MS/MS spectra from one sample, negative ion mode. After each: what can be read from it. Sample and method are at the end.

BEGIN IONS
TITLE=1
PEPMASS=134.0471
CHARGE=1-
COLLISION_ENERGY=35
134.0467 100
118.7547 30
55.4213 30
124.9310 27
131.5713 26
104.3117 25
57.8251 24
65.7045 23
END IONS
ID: Tentative composition C5H4N5-. This scan alone may not settle the call. Some main peaks are unassigned, so the spectrum may be mixed. RT 329 s.

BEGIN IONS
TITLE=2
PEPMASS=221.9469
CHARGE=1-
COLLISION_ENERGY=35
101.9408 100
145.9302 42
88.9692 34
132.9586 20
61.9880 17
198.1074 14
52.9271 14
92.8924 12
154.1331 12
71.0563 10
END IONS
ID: Reads as metal adduct ion. RT 331 s.

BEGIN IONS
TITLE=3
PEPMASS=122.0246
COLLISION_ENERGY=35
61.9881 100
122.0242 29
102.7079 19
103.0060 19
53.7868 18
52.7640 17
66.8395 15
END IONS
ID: Tentative composition C6H4NO2-. This scan alone may not settle the call. Some main peaks are unassigned, so the spectrum may be mixed. RT 331 s.

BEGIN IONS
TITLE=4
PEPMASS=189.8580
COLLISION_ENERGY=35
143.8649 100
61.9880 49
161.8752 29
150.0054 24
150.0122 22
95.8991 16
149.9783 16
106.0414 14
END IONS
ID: Reads as inorganic or metal-containing ion. RT 330 s.

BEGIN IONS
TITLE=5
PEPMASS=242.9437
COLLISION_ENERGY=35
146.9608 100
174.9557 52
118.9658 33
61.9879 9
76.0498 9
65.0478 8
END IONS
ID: Reads as inorganic or metal-containing ion. This scan alone may not settle the call. RT 328 s.

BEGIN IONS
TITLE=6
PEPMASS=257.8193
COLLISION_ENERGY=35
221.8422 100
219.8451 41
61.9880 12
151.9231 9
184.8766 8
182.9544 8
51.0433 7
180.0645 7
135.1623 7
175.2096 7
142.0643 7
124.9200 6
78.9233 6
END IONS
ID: Reads as inorganic or metal-containing ion. RT 332 s.

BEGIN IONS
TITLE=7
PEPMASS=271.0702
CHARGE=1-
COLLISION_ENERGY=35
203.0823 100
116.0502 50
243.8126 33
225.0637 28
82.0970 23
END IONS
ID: Tentative composition C12H12N2NaO4-. Another ion of the same compound would help confirm this. RT 328 s.
Peak assignments: 225.0637 C11H10N2NaO2- loss of CH2O2; 203.0823 C11H11N2O2- loss of CHNaO2; 116.0502 C8H6N-

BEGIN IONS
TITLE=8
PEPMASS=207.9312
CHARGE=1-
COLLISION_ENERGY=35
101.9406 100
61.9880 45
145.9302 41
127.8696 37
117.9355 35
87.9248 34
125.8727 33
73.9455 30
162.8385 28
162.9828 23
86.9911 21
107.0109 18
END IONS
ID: Reads as inorganic or metal-containing ion. RT 330 s.

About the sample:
Species: Vibrio cholerae
Instrument: Thermo Fusion Orbitrap
Sample metadata: method: rp neg; strain: N16961 background; material: bacterial cells; factor: mutanat; sample source: Bacterial origin
Study: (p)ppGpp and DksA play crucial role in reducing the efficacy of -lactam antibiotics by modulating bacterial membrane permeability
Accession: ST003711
